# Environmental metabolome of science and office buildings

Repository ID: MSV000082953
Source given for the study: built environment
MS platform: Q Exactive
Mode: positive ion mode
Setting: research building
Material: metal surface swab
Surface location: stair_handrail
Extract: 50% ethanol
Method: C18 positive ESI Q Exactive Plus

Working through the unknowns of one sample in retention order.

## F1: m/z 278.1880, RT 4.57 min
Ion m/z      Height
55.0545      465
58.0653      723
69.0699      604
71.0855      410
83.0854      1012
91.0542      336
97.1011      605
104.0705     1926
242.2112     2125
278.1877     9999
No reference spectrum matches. No confident formula. Mass differences fit HCl to 242.2112. By mass alone: 104.0705 C4H10NO2+, 97.1011 C7H13+, 91.0542 C7H7+, 83.0854 C6H11+, 71.0855 C5H11+, 69.0699 C5H9+, 58.0653 C3H8N+, 55.0545 C4H7+. Commonly read as 91.0542 (benzyl or tropylium), though other structures fit.

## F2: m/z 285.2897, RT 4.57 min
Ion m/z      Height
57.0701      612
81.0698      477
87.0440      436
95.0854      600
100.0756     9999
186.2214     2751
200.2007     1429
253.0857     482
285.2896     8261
Ion C17H37N2O+, likely [M]+ of C17H37N2O; structure open.
Peak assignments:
  57.0701 C4H9+
  81.0698 C6H9+
  95.0854 C7H11+
  100.0756 C5H10NO+
  186.2214 C12H28N+
  200.2007 C12H26NO+
  285.2896 C17H37N2O+ (precursor)
Candidates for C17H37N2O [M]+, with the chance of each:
  0.12 CCCCCCCCCC[N+](C)(C)CCCNC(C)=O (in silico)
  0.88 none of these

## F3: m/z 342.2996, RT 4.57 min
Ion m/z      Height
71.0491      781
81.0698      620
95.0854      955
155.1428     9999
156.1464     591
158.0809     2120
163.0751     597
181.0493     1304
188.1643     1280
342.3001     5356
Ion formula probably C20H40NO3+.
Peak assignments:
  71.0491 C4H7O+
  81.0698 C6H9+
  95.0854 C7H11+
  155.1428 C10H19O+
  158.0809 C7H12NO3+
  188.1643 C10H22NO2+
  342.3001 C20H40NO3+ (precursor)

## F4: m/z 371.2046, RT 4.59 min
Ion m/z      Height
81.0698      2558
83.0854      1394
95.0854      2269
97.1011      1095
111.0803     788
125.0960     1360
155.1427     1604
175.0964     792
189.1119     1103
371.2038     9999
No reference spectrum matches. Formula candidates: C19H31O7+ (100% of fragment height). By mass alone: 155.1427 C10H19O+, 125.0960 C8H13O+, 111.0803 C7H11O+, 97.1011 C7H13+, 95.0854 C7H11+, 83.0854 C6H11+, 81.0698 C6H9+.

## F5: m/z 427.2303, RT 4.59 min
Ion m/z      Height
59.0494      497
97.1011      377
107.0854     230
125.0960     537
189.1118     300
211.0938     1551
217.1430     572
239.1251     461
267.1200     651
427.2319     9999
Ion formula probably C20H36NaO8+.
Peak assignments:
  59.0494 C3H7O+
  97.1011 C7H13+
  107.0854 C8H11+
  125.0960 C8H13O+
  189.1118 C9H17O4+
  211.0938 C9H16NaO4+
  217.1430 C11H21O4+
  239.1251 C11H20NaO4+
  267.1200 C12H20NaO5+
  427.2319 C20H36NaO8+ (precursor)

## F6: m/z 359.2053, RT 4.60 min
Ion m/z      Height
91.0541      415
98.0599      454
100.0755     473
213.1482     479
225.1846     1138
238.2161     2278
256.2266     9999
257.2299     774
Ion formula probably C18H31O7+. This ion alone may not settle the call. Some main peaks are unassigned, so the spectrum may be mixed.

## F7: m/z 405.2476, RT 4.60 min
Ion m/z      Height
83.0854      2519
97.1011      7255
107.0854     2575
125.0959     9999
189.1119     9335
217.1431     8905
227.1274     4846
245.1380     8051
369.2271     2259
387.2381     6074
Ion formula probably C20H37O8+.
Peak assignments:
  83.0854 C6H11+
  97.1011 C7H13+
  107.0854 C8H11+
  125.0959 C8H13O+
  189.1119 C9H17O4+
  217.1431 C11H21O4+
  227.1274 C12H19O4+
  245.1380 C12H21O5+
  369.2271 C20H33O6+
  387.2381 C20H35O7+

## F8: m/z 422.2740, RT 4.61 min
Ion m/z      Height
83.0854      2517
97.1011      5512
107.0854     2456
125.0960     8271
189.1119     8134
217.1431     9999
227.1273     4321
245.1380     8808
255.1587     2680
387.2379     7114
Ion formula probably C20H40NO8+.
Peak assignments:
  83.0854 C6H11+
  97.1011 C7H13+
  107.0854 C8H11+
  125.0960 C8H13O+
  189.1119 C9H17O4+
  217.1431 C11H21O4+
  227.1273 C12H19O4+
  245.1380 C12H21O5+
  387.2379 C20H35O7+

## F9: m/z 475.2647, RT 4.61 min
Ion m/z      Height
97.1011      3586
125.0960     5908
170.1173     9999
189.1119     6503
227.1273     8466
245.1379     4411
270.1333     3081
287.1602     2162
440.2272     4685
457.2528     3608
Ion formula probably C22H39N2O9+.
Peak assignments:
  97.1011 C7H13+
  125.0960 C8H13O+
  170.1173 C9H16NO2+
  189.1119 C9H17O4+
  227.1273 C12H19O4+
  245.1379 C12H21O5+
  270.1333 C13H20NO5+
  287.1602 C13H23N2O5+
  440.2272 C22H34NO8+
  457.2528 C22H37N2O8+

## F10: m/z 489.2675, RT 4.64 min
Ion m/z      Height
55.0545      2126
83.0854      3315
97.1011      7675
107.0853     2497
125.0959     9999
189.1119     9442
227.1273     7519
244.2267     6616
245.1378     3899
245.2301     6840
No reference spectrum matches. No confident formula. By mass alone: 125.0959 C8H13O+, 107.0853 C8H11+, 97.1011 C7H13+, 83.0854 C6H11+, 55.0545 C4H7+.

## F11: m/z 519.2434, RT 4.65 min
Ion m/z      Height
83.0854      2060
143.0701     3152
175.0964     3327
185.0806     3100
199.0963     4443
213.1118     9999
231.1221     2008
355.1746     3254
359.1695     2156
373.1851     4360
Ion formula probably C24H39O12+.
Peak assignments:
  83.0854 C6H11+
  143.0701 C7H11O3+
  175.0964 C8H15O4+
  185.0806 C9H13O4+
  199.0963 C10H15O4+
  213.1118 C11H17O4+
  231.1221 C11H19O5+
  355.1746 C18H27O7+
  359.1695 C17H27O8+
  373.1851 C18H29O8+

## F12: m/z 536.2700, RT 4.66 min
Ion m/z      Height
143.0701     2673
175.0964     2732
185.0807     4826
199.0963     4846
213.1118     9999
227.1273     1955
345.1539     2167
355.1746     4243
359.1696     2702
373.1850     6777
Ion formula probably C24H42NO12+.
Peak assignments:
  143.0701 C7H11O3+
  175.0964 C8H15O4+
  185.0807 C9H13O4+
  199.0963 C10H15O4+
  213.1118 C11H17O4+
  227.1273 C12H19O4+
  345.1539 C16H25O8+
  355.1746 C18H27O7+
  359.1696 C17H27O8+
  373.1850 C18H29O8+

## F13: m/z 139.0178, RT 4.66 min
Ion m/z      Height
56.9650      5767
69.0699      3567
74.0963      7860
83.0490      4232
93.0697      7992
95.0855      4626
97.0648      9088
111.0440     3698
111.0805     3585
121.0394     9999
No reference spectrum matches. No confident formula.

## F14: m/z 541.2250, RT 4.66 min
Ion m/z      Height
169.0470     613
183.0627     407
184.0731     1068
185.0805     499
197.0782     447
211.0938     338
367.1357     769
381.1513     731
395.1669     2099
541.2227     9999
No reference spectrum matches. Formula candidates: C24H38NaO12+ (96% of fragment height). Mass differences fit C6H10O4 to 395.1669.

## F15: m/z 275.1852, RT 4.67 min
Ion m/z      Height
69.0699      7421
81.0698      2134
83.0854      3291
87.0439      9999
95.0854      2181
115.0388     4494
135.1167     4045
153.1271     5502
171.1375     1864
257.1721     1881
[M+H]+ of C14H26O5; best candidate, uncertain: 5-(9-hydroxynonoxy)-5-oxopentanoic acid, O=C(O)CCCC(=O)OCCCCCCCCCO.
Peak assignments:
  69.0699 C5H9+
  81.0698 C6H9+
  83.0854 C6H11+
  87.0439 C4H7O2+
  95.0854 C7H11+
  115.0388 C5H7O3+
  135.1167 C10H15+
  153.1271 C10H17O+
  171.1375 C10H19O2+
Candidates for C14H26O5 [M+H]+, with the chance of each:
  0.56 5-(9-hydroxynonoxy)-5-oxopentanoic acid, O=C(O)CCCC(=O)OCCCCCCCCCO
  0.44 none of these
